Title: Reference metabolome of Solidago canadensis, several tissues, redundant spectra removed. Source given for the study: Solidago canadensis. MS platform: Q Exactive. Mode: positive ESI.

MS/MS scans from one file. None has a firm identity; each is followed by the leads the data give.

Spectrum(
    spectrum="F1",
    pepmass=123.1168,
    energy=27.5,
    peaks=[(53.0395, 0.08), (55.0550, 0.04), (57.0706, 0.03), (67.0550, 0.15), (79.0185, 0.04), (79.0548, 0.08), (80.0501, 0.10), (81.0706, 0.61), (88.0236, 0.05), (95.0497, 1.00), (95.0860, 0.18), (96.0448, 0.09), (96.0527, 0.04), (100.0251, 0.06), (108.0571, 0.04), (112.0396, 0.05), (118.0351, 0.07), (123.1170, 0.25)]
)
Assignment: The ion is C9H15+.

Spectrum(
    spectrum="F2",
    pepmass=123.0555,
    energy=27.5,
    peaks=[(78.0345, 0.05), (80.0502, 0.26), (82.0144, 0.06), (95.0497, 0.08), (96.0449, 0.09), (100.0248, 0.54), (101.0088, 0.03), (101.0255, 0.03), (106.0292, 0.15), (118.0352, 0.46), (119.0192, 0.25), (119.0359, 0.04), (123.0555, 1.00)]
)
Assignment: [M+H]+ of C6H6N2O, probably Nicotinamide, NC(=O)c1cccnc1.

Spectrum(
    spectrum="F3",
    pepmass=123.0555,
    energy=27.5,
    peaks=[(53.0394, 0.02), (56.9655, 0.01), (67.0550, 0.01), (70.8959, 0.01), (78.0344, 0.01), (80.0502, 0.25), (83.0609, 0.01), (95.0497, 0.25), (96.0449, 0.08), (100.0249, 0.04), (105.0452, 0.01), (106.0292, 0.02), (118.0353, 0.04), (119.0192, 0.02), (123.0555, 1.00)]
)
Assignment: [M+H]+ of C6H6N2O, probably Nicotinamide, NC(=O)c1cccnc1. Estimated probability 0.82.
Candidates for C6H6N2O [M+H]+, with the chance of each: Nicotinamide, NC(=O)c1cccnc1, p=82%; none of these, p=18%
Peak assignments: 53.0394 = C4H5+; 67.0550 = C5H7+; 80.0502 = C5H6N+; 96.0449 = C5H6NO+; 105.0452 = C6H5N2+; 106.0292 = C6H4NO+; 123.0555 = C6H7N2O+ precursor

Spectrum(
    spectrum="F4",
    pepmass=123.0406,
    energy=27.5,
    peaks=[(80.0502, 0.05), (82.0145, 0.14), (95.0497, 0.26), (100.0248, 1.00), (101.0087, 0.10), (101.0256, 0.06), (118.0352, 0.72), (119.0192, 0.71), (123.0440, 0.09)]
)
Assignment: Probably not a sample metabolite as such: magnesium adduct ion, MgC4H7N2O+. Estimated probability 0.82.

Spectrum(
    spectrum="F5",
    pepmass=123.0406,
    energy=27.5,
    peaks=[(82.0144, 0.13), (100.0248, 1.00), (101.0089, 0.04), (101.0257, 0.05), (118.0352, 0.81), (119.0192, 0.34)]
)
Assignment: Probably not a sample metabolite as such: magnesium adduct ion, MgC4H7N2O+. Estimated probability 0.82.

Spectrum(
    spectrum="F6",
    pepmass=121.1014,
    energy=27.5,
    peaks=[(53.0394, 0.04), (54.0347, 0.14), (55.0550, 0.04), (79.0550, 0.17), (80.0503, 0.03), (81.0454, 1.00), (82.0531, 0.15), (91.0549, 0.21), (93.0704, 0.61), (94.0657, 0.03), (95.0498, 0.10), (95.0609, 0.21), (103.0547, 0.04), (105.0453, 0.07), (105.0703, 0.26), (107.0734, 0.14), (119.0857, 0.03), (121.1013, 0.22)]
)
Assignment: Best ion formula, uncertain: C9H13+.

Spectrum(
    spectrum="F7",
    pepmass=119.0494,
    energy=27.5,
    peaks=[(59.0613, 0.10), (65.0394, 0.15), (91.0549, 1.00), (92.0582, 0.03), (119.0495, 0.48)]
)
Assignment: The ion is C8H7O+. Estimated probability 1.00.
Candidates, with the chance of each: Phenylacetic acid, O=C(O)Cc1ccccc1 as [M+H-H2O]+, p=30%; 4-ethenylidenecyclohexa-2,5-dien-1-one, C=C=C1C=CC(=O)C=C1 as [M+H]+, p=4%; none of these, p=66%
Peak assignments: 65.0394 = C5H5+; 91.0549 = C7H7+; 119.0495 = C8H7O+ precursor

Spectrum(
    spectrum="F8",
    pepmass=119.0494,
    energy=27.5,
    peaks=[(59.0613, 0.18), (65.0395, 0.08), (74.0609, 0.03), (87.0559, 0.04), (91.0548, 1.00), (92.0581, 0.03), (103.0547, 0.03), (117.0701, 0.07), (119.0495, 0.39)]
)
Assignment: Best ion formula, uncertain: C8H7O+. This spectrum alone may not be enough to confirm it. Estimated probability 0.56.
Candidates for C8H8O2 [M+H-H2O]+, with the chance of each: Phenylacetic acid, O=C(O)Cc1ccccc1, p=23%; none of these, p=77%
Peak assignments: 65.0395 = C5H5+; 91.0548 = C7H7+; 119.0495 = C8H7O+ precursor

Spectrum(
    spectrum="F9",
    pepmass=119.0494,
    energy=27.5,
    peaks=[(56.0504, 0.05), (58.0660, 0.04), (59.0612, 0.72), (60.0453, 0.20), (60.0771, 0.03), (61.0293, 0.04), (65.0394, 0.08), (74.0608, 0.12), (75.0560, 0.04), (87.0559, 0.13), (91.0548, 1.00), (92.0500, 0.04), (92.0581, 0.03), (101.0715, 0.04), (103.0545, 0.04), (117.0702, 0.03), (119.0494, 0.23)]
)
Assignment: Best ion formula, uncertain: C8H7O+. This spectrum alone may not be enough to confirm it.

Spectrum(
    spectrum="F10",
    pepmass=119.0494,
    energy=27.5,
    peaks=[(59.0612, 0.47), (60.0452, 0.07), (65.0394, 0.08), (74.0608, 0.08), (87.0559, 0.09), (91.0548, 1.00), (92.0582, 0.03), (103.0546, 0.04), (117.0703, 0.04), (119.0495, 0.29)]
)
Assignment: Best ion formula, uncertain: C8H7O+. This spectrum alone may not be enough to confirm it. Estimated probability 0.84.
Candidates, with the chance of each: Phenylacetic acid, O=C(O)Cc1ccccc1 as [M+H-H2O]+, p=30%; 4-ethenylidenecyclohexa-2,5-dien-1-one, C=C=C1C=CC(=O)C=C1 as [M+H]+, p=3%; none of these, p=67%
Peak assignments: 65.0394 = C5H5+; 91.0548 = C7H7+; 119.0495 = C8H7O+ precursor

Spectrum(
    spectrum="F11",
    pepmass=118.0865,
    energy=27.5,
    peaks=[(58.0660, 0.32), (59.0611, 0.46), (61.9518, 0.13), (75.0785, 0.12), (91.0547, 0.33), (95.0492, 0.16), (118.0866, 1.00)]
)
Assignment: Best ion formula, uncertain: C5H12NO2+.

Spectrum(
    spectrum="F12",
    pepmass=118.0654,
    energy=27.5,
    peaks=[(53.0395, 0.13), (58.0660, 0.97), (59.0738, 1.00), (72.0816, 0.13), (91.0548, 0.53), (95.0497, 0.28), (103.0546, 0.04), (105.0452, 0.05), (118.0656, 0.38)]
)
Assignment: The ion is C8H8N+.

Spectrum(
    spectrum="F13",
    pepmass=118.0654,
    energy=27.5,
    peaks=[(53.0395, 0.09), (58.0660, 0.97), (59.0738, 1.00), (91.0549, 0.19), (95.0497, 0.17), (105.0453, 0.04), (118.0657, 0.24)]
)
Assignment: The ion is C8H8N+.

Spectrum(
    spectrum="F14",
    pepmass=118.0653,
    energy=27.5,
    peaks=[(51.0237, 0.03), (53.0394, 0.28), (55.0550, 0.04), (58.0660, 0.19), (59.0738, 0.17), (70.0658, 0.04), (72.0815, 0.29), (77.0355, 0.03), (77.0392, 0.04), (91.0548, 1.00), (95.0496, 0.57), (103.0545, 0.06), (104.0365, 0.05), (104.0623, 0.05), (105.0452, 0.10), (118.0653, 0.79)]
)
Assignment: The ion is C8H8N+.

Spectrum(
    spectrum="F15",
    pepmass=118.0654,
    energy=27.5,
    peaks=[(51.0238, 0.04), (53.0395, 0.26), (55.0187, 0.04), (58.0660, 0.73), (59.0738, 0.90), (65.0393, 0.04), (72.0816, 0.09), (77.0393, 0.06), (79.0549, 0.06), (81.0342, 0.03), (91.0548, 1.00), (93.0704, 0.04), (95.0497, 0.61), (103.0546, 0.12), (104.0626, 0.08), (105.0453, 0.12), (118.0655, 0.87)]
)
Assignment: The ion is C8H8N+.
